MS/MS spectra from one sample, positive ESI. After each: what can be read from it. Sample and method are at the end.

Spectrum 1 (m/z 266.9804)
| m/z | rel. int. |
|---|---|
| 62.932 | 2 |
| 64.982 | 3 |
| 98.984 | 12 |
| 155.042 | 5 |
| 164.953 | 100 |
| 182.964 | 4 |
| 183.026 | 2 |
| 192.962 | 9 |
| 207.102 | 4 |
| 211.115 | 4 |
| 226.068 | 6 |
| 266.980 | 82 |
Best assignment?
Reads as inorganic or metal-containing ion. RT = 0.1 min

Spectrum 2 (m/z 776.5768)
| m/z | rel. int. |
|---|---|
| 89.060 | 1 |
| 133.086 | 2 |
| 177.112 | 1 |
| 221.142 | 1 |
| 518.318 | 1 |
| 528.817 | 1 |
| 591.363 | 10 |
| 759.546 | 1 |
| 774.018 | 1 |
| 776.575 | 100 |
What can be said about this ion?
C38H82NO14+; most likely C38H78O14 as [M+NH4]+. No structure assigned. Likely class: Organooxygen compounds. RT = 1.5 min.
Structure candidates for C38H78O14 [M+NH4]+, most likely first: CCCCCCCCCCCCOCCOCCOCCOCCOCCOCCOCCOCCOCCOCCOCCOCCOCCO 0.21; not listed 0.79
Peaks: m/z 776.575 C38H82NO14+ precursor; m/z 759.546 C38H79O14+ (NH3 lost); m/z 591.363 C26H55O14+; m/z 518.318 C22H48NO12+; m/z 177.112 C8H17O4+; m/z 133.086 C6H13O3+; m/z 89.060 C4H9O2+

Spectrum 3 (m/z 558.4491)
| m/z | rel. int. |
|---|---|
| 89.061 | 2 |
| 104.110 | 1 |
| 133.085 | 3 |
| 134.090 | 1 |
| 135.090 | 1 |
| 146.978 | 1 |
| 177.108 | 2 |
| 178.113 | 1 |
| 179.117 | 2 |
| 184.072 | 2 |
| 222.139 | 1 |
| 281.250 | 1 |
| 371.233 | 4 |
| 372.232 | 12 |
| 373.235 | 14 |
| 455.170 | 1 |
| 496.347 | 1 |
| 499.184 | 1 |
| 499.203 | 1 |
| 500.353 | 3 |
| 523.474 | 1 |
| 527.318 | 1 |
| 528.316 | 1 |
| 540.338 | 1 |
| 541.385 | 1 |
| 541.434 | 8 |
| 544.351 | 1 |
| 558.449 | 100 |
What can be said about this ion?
Tentative composition C28H62NO9+. The selected precursor is its M+2 isotope peak. RT = 1.7 min

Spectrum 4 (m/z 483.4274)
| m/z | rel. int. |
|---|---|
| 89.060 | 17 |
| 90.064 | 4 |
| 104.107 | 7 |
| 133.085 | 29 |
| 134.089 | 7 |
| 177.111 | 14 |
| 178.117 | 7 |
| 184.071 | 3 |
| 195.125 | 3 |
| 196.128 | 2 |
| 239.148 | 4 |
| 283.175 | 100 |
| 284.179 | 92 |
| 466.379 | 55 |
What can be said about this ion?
Fragments with one fitting formula: 104.107 C5H14NO+, 89.060 C4H9O2+. Often a marker: 89.060 (polyethylene glycol unit); isomers are possible. Formula: undetermined. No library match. RT = 2.0 min

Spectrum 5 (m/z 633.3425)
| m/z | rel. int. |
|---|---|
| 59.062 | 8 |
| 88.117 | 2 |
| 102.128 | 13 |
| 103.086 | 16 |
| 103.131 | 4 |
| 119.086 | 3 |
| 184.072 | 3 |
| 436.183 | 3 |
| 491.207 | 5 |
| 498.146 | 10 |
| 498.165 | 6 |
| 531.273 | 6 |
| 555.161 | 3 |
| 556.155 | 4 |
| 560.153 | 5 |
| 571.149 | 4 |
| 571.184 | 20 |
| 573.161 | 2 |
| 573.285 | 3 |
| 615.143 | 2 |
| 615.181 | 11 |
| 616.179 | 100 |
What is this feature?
Fragments with one fitting formula: 103.086 C4H11N2O+, 102.128 C6H16N+. Formula: undetermined. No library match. RT = 2.9 min

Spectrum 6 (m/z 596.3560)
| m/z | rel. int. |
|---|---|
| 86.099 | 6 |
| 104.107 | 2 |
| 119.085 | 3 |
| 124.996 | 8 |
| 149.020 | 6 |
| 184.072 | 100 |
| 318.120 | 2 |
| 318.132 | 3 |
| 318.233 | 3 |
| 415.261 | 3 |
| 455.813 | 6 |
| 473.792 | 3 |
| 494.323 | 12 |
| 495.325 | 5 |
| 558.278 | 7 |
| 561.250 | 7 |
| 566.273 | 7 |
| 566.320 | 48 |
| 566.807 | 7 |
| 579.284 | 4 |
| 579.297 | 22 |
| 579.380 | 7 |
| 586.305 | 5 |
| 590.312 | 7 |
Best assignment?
Tentatively the lipid PC 20:1;O2 (C28H54NO10P, [M+H]+). RT = 1.2 min.
Peaks: m/z 494.323 C24H49NO7P+; m/z 184.072 C5H15NO4P+

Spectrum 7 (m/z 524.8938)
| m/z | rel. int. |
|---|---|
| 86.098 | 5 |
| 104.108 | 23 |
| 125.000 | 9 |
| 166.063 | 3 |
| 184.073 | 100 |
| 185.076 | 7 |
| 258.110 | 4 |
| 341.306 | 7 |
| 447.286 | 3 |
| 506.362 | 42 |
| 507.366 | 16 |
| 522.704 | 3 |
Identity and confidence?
Fragments with one fitting formula: 104.108 C5H14NO+, 86.098 C5H12N+. Often a marker: 104.108 (choline); isomers are possible. Formula: undetermined. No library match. RT = 2.5 min

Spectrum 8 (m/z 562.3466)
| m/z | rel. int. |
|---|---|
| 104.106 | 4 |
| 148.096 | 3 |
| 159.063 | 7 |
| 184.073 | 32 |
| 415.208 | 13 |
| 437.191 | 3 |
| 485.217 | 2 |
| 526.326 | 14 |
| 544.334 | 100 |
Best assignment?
Mass differences fit H2O to 544.334, 2 H2O to 526.326. Candidate ion formulas, none certain: C30H48N3O7+ (84% of fragment height). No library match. RT = 0.7 min

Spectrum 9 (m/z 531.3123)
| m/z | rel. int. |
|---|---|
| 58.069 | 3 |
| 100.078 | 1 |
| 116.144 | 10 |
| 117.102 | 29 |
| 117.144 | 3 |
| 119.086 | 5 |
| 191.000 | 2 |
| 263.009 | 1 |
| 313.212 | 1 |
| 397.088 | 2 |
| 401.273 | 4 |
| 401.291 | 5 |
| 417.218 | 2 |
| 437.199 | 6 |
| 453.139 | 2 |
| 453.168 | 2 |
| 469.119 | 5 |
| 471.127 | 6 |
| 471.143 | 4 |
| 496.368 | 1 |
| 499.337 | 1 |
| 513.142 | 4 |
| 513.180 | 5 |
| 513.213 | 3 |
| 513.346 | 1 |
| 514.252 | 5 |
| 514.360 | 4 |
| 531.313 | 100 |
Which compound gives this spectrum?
Fragments with one fitting formula: 119.086 C9H11+, 117.102 C5H13N2O+, 116.144 C7H18N+. Formula: undetermined. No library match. RT = 0.7 min

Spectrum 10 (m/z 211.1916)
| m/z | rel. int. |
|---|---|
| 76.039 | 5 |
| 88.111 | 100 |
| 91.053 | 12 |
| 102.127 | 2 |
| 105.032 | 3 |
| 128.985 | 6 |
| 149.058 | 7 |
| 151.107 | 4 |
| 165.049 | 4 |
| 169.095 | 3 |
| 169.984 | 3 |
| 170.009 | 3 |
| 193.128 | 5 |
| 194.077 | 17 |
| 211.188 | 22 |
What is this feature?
Fragments with one fitting formula: 88.111 C5H14N+. Formula: undetermined. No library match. RT = 0.4 min

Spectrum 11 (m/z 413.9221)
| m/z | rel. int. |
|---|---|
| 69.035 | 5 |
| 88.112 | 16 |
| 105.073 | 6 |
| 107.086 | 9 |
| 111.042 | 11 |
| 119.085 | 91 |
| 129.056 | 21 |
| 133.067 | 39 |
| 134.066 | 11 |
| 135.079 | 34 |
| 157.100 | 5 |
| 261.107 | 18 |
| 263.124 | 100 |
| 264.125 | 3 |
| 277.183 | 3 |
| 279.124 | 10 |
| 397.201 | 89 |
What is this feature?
Fragments with one fitting formula: 119.085 C9H11+, 107.086 C8H11+, 88.112 C5H14N+, 69.035 C4H5O+. Formula: undetermined. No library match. RT = 0.7 min

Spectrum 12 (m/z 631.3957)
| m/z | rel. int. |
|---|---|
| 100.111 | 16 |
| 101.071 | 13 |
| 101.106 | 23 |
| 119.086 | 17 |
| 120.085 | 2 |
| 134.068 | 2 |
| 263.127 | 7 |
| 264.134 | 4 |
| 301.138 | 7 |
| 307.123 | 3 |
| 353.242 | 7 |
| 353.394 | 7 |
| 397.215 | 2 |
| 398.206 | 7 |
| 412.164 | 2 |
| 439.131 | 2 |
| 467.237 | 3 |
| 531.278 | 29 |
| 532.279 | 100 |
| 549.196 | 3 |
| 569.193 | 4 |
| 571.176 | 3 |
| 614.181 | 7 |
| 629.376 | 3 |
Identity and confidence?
Fragments with one fitting formula: 119.086 C9H11+, 101.106 C5H13N2+, 101.071 C4H9N2O+, 100.111 C6H14N+. Formula: undetermined. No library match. RT = 2.7 min

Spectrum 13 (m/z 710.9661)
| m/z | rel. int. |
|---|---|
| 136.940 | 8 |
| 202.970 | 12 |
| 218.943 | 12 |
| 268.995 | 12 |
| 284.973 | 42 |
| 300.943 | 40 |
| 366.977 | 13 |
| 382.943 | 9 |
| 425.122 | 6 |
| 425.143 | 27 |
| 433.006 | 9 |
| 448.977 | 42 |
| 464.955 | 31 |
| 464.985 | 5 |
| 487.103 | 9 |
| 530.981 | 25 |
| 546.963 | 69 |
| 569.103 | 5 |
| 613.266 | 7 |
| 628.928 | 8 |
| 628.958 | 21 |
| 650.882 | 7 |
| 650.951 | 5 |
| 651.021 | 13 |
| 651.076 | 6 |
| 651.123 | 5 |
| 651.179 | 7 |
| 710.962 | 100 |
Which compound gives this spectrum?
Likely salt cluster ion: C14H24O18PNa7K+. RT = 0.5 min

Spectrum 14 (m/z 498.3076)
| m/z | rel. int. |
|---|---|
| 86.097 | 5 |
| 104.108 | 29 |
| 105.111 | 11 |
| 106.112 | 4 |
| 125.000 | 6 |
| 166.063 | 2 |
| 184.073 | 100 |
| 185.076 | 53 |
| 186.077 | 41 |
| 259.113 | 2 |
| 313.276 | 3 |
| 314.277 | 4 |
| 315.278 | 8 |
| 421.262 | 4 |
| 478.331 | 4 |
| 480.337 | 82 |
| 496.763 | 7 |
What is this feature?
Fragments with one fitting formula: 104.108 C5H14NO+, 86.097 C5H12N+. Often a marker: 104.108 (choline); isomers are possible. Formula: undetermined. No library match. RT = 1.7 min

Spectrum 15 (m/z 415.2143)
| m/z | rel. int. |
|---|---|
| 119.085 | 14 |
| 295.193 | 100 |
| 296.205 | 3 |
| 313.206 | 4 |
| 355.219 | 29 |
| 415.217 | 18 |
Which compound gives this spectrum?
Fragments with one fitting formula: 119.085 C9H11+. Candidate ion formulas, none certain: C25H27N4O2+ (89% of fragment height). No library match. RT = 2.3 min

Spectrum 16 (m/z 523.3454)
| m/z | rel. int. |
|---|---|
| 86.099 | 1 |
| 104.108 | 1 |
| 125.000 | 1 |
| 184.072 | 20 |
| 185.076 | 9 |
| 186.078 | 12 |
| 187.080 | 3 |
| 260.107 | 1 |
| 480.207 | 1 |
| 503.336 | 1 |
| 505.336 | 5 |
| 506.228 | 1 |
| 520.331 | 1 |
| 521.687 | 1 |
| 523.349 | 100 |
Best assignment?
Mass differences fit H2O to 505.336. Fragments with one fitting formula: 104.108 C5H14NO+. Formula: undetermined. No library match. RT = 1.2 min

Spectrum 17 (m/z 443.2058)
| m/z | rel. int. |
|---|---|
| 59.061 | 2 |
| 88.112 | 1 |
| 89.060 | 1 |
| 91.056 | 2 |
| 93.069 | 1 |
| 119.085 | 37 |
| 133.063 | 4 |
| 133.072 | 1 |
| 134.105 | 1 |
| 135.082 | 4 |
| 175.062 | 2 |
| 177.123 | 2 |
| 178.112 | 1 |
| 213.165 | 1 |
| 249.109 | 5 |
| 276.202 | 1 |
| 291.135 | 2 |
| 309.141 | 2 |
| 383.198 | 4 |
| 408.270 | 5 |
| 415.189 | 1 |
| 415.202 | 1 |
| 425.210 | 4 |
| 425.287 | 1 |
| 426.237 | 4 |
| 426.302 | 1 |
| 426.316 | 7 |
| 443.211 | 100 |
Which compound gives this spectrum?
Fragments with one fitting formula: 135.082 C9H11O+, 119.085 C9H11+, 59.061 C2H7N2+. Formula: undetermined. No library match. RT = 0.7 min

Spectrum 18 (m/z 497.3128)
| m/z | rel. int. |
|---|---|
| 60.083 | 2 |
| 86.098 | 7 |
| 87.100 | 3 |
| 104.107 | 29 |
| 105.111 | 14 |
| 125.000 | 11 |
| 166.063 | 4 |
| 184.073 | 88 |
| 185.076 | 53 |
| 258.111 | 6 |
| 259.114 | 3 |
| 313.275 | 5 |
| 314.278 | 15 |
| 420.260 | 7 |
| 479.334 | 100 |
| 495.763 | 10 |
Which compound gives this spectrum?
Fragments with one fitting formula: 104.107 C5H14NO+, 86.098 C5H12N+. Often a marker: 104.107 (choline); isomers are possible. Formula: undetermined. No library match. RT = 1.6 min

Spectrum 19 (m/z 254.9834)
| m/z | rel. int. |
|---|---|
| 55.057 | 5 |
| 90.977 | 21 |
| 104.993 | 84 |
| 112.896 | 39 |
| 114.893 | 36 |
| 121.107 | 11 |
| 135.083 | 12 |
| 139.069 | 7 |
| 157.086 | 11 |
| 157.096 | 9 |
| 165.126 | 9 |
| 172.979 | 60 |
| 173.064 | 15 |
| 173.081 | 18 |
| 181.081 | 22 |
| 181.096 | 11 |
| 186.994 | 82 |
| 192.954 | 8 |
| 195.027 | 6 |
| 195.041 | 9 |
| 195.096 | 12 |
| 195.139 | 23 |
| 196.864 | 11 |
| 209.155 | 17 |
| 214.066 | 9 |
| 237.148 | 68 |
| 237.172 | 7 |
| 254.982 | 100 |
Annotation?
Likely salt cluster ion: C5H7O6Na4+. This scan alone may not settle the call. RT = 0.4 min

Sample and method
Organism: Mus musculus
Sample metadata: material: plasma; time: 24 weeks of age; strain: C57BL/6; treatment: control diet
Dataset: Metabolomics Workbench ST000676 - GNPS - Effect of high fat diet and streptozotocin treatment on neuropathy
